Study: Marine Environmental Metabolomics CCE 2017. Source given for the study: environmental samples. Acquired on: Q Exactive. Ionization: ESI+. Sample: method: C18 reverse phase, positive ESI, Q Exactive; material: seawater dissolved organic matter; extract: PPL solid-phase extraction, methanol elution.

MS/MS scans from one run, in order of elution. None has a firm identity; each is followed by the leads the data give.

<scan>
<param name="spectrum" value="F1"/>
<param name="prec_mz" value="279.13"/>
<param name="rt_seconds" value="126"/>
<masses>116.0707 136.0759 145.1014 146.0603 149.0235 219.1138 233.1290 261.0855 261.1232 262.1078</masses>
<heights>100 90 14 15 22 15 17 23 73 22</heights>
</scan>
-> By mass alone: 136.0759 C8H10NO+, 116.0707 C5H10NO2+. Often a marker: 136.0759 (tyrosine immonium); isomers are possible. No formula scored well. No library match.

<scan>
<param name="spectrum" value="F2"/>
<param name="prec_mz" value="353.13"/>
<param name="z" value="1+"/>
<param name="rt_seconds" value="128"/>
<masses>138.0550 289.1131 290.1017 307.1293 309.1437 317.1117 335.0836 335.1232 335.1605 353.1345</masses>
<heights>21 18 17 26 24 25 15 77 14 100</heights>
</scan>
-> Likely calcium adduct ion: CaC11H27N3O5S+. Estimated probability 0.66.

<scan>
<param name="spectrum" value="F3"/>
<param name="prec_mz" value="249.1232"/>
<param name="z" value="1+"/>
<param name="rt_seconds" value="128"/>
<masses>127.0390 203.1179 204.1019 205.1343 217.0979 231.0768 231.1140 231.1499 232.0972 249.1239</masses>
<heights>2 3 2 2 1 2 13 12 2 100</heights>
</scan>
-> By mass alone: 127.0390 C6H7O3+. No formula scored well. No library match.

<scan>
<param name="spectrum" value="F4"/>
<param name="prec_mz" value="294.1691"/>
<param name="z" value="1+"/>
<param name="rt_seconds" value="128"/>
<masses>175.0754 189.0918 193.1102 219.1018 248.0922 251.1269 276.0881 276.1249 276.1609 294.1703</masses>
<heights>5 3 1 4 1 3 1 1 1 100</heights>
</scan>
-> No formula scored well. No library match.

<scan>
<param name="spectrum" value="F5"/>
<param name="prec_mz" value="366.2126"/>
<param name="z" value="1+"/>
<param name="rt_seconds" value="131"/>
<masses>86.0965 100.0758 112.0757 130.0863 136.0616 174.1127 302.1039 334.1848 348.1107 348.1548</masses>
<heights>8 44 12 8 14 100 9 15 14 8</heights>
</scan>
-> By mass alone: 174.1127 C8H16NO3+, 136.0616 C5H6N5+, 130.0863 C6H12NO2+, 112.0757 C6H10NO+, 100.0758 C5H10NO+, 86.0965 C5H12N+. No formula scored well. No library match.

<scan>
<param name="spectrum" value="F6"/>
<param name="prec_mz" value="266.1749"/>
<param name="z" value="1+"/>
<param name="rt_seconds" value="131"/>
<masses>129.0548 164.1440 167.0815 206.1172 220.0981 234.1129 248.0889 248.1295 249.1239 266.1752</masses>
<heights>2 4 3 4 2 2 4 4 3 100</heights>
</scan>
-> By mass alone: 164.1440 C11H18N+, 129.0548 C6H9O3+. No formula scored well. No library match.

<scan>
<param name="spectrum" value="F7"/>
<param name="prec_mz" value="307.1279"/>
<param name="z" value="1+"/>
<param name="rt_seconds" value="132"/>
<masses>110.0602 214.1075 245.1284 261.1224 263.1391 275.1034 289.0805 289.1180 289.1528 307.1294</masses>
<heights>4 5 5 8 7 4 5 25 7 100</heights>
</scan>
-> By mass alone: 110.0602 C6H8NO+. No formula scored well. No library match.

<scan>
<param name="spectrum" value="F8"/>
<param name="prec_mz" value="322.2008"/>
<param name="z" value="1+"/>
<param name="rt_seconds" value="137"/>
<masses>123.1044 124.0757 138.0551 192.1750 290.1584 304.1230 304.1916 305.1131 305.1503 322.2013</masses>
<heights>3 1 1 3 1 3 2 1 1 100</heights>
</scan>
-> By mass alone: 138.0551 C7H8NO2+, 124.0757 C7H10NO+. No formula scored well. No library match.

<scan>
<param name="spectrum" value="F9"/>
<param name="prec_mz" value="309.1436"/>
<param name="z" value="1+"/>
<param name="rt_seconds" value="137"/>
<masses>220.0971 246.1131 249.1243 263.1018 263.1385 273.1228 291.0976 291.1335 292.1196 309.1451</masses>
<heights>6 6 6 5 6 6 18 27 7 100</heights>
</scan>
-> No formula scored well. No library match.

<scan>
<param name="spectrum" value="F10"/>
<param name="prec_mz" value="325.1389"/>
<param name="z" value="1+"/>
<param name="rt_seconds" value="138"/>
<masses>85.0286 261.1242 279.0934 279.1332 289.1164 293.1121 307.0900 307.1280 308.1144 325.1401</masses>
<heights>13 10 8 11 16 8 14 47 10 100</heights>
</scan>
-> By mass alone: 85.0286 C4H5O2+. No formula scored well. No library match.

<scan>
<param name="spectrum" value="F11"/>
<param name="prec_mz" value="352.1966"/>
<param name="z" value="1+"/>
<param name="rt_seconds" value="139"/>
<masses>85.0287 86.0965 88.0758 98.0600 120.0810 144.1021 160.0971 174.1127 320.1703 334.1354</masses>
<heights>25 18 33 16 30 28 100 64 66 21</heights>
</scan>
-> By mass alone: 174.1127 C8H16NO3+, 160.0971 C7H14NO3+, 144.1021 C7H14NO2+, 120.0810 C8H10N+, 98.0600 C5H8NO+, 88.0758 C4H10NO+, 86.0965 C5H12N+, 85.0287 C4H5O2+. Often a marker: 120.0810 (phenylalanine immonium), 86.0965 (leucine or isoleucine immonium); isomers are possible. No formula scored well. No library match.

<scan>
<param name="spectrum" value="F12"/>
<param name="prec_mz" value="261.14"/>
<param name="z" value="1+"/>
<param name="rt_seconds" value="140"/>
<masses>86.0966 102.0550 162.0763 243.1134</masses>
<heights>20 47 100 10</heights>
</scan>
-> By mass alone: 102.0550 C4H8NO2+, 86.0966 C5H12N+. Often a marker: 86.0966 (leucine or isoleucine immonium); isomers are possible. No formula scored well. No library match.

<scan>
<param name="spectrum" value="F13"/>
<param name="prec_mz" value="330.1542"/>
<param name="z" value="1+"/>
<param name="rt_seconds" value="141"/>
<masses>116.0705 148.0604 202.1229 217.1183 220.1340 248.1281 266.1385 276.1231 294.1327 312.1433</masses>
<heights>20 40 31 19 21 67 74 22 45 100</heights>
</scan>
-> By mass alone: 116.0705 C5H10NO2+. No formula scored well. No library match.

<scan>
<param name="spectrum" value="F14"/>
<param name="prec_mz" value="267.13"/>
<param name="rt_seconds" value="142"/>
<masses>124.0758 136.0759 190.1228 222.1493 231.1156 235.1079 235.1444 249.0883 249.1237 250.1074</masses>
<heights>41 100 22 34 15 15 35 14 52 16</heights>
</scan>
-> By mass alone: 124.0758 C7H10NO+. No formula scored well. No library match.

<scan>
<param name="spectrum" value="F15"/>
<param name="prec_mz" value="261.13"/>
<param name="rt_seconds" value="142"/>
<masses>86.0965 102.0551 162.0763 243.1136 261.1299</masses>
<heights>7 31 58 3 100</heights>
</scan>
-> No formula scored well. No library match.
